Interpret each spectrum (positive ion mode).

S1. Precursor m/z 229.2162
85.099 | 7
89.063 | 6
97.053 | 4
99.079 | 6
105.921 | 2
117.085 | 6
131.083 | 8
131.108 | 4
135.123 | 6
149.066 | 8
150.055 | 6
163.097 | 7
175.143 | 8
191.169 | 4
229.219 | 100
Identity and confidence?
Ion formula probably C14H29O2+. A better scan would help confirm this. Eluted at 7.0 min.

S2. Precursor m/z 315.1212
95.075 | 4
105.038 | 9
110.104 | 3
149.061 | 100 = C9H9O2+ loss of C9H10O3
150.064 | 19
150.086 | 5
173.078 | 3
215.116 | 7
249.211 | 3
263.232 | 3
274.189 | 3
275.197 | 3
277.209 | 3
278.157 | 5
280.206 | 5
284.090 | 4
295.235 | 6
313.239 | 3
Identity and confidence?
[M+H]+ of C18H18O5, probably Diethylene glycol dibenzoate, O=C(OCCOCCOC(=O)c1ccccc1)c1ccccc1. A better scan would help confirm this. Confidence 0.85. Eluted at 7.0 min.
Candidates for C18H18O5 [M+H]+, with the chance of each: 0.85 Diethylene glycol dibenzoate, O=C(OCCOCCOC(=O)c1ccccc1)c1ccccc1; 0.15 none of these

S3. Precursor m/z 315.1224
105.031 | 6
125.101 | 3
148.960 | 3
149.061 | 100 = C9H9O2+ loss of C9H10O3
150.064 | 11
150.939 | 3
155.096 | 2
173.109 | 3
215.103 | 3
256.265 | 3
257.247 | 3
259.198 | 3
277.213 | 2
295.207 | 3
295.238 | 3
297.166 | 2
298.171 | 4
313.267 | 6
Annotation?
[M+H]+ of C18H18O5, probably Diethylene glycol dibenzoate, O=C(OCCOCCOC(=O)c1ccccc1)c1ccccc1. A better scan would help confirm this. Confidence 0.86. Eluted at 7.0 min.
Candidates for C18H18O5 [M+H]+, with the chance of each: 0.86 Diethylene glycol dibenzoate, O=C(OCCOCCOC(=O)c1ccccc1)c1ccccc1; 0.14 none of these

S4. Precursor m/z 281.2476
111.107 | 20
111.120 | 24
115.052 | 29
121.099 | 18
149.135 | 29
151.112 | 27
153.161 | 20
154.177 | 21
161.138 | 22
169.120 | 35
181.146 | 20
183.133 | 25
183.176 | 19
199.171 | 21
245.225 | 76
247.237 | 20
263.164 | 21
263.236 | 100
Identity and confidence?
Ion formula probably C18H33O2+. Some main peaks are unassigned, so the spectrum may be mixed. Eluted at 7.0 min.

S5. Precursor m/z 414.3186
102.054 | 11 = C4H8NO2+
130.011 | 7
130.049 | 52 = C5H8NO3+
148.008 | 8
148.061 | 100 = C5H10NO4+
153.129 | 7
191.110 | 7
265.254 | 9 = C18H33O+ loss of C5H11NO4
267.270 | 11 = C18H35O+ loss of C5H9NO4
294.219 | 7
394.284 | 7
395.292 | 11
395.352 | 9
397.304 | 10
399.308 | 10
412.282 | 19
412.367 | 8
414.322 | 74 = C23H44NO5+ precursor
Which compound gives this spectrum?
Tentatively Glu-C18:0, CCCCCCCCCCCCCCCCCC(=O)NC(CCC(=O)O)C(=O)O or a related isomer (C23H43NO5, [M+H]+). Likely class: Carboxylic acids and derivatives. Confidence 0.54. Eluted at 7.1 min.
Candidates for C23H43NO5 [M+H]+, with the chance of each: 0.54 Glu-C18:0, CCCCCCCCCCCCCCCCCC(=O)NC(CCC(=O)O)C(=O)O; 0.46 none of these

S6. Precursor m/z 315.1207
97.104 | 7
105.011 | 3
105.034 | 6 = C7H5O+ benzoyl
149.059 | 100 = C9H9O2+ loss of C9H10O3
150.056 | 4
159.104 | 3
163.132 | 3
169.127 | 3
185.135 | 3
201.161 | 3
251.239 | 3
256.264 | 46
277.229 | 3
281.240 | 4
285.282 | 5
298.228 | 4
299.188 | 5
313.268 | 12
Which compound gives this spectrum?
[M+H]+ of C18H18O5, probably Diethylene glycol dibenzoate, O=C(OCCOCCOC(=O)c1ccccc1)c1ccccc1. A better scan would help confirm this. Confidence 0.87. Eluted at 7.1 min.
Candidates for C18H18O5 [M+H]+, with the chance of each: 0.87 Diethylene glycol dibenzoate, O=C(OCCOCCOC(=O)c1ccccc1)c1ccccc1; 0.13 none of these

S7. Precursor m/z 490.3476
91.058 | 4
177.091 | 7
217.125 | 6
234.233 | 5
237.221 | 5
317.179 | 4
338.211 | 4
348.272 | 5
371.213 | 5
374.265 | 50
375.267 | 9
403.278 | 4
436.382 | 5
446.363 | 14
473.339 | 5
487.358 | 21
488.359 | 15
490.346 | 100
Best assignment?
Losses from the precursor: CO2 to 446.363. Formula: undetermined. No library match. Eluted at 7.1 min.

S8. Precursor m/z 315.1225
105.034 | 7 = C7H5O+
111.117 | 6
131.089 | 4
149.020 | 7
149.059 | 100 = C9H9O2+ loss of C9H10O3
150.042 | 4
150.063 | 11
155.112 | 4
157.066 | 4 = C11H9O+ loss of C7H10O4
211.177 | 4
255.236 | 5
256.266 | 31
257.267 | 4
295.272 | 5
297.175 | 4
312.201 | 3
313.190 | 4
313.273 | 6
Annotation?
Tentatively Diethylene glycol dibenzoate, O=C(OCCOCCOC(=O)c1ccccc1)c1ccccc1 or a related isomer (C18H18O5, [M+H]+). Confidence 0.57. Eluted at 7.1 min.
Candidates for C18H18O5 [M+H]+, with the chance of each: 0.43 Diethylene glycol dibenzoate, O=C(OCCOCCOC(=O)c1ccccc1)c1ccccc1; 0.57 none of these

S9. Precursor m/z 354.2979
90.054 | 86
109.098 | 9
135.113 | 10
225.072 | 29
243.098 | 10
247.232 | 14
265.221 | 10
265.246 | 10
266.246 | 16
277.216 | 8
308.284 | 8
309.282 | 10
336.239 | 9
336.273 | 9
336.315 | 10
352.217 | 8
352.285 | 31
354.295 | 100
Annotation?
Low-mass fragments fit 90.054 C3H8NO2+. Formula: undetermined. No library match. Eluted at 7.1 min.

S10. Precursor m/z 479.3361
123.080 | 15 = C8H11O+
137.056 | 5 = C6H10NaO2+
167.070 | 18 = C9H11O3+
182.089 | 7
183.099 | 13 = C8H16NaO3+
221.115 | 100
222.113 | 12
235.129 | 27 = C12H20NaO3+
236.136 | 6
249.145 | 14 = C13H22NaO3+
311.187 | 10 = C17H27O5+ loss of C9H21NaO
319.222 | 22 = C18H32NaO3+ loss of C8H16O3
337.232 | 12 = C18H34NaO4+ loss of C8H14O2
338.232 | 6
353.231 | 8
476.368 | 9
477.327 | 13
479.333 | 52 = C26H48NaO6+ precursor
Best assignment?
Ion C26H48NaO6+, likely [M+Na]+ of C26H48O6; structure open. A better scan would help confirm this. Confidence 0.73. Eluted at 7.1 min.

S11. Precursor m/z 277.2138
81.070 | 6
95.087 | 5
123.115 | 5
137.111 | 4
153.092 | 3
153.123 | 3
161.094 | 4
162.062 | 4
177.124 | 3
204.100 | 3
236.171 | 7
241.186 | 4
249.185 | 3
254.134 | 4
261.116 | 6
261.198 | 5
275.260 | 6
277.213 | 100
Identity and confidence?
Ion formula probably C18H29O2+. A better scan would help confirm this. Eluted at 7.1 min.

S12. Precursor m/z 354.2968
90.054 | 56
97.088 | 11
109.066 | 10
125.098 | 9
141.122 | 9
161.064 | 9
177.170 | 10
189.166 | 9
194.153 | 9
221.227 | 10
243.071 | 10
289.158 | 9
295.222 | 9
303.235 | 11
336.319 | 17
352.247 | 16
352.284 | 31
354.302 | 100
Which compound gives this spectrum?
The ion is C21H40NO3+. A better scan would help confirm this. Eluted at 7.1 min.

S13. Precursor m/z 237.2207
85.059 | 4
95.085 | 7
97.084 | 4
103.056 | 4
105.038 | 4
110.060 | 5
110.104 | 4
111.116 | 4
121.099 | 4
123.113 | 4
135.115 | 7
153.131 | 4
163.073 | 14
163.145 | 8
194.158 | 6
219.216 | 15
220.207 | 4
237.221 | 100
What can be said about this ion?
Ion formula probably C16H29O+. Eluted at 7.1 min.

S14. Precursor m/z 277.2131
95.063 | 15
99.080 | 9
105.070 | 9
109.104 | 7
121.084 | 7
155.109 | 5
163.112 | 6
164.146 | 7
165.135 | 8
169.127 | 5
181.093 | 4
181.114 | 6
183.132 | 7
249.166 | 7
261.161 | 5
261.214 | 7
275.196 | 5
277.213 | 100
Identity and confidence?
Ion formula probably C18H29O2+. A better scan would help confirm this. Eluted at 7.1 min.

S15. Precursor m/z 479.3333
123.082 | 39 = C8H11O+
137.058 | 20
167.071 | 33 = C9H11O3+
183.099 | 22
221.109 | 59
235.130 | 39 = C12H20NaO3+
249.148 | 14
311.187 | 24 = C17H27O5+ loss of C9H21NaO
319.222 | 18 = C18H32NaO3+ loss of C8H16O3
325.201 | 29
326.197 | 11
335.233 | 14
337.227 | 24
355.227 | 13
477.244 | 15
477.329 | 28
477.417 | 11
479.334 | 100 = C26H48NaO6+ precursor
Best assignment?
Ion C26H48NaO6+, likely [M+Na]+ of C26H48O6; structure open. A better scan would help confirm this. Confidence 0.78. Eluted at 7.1 min.

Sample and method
Source given for the study: environmental samples
Mass spectrometer: maXis
Setting: temperate forest facility
Treatment: cadaver decomposition
Material: soil swab near human cadaver
Method: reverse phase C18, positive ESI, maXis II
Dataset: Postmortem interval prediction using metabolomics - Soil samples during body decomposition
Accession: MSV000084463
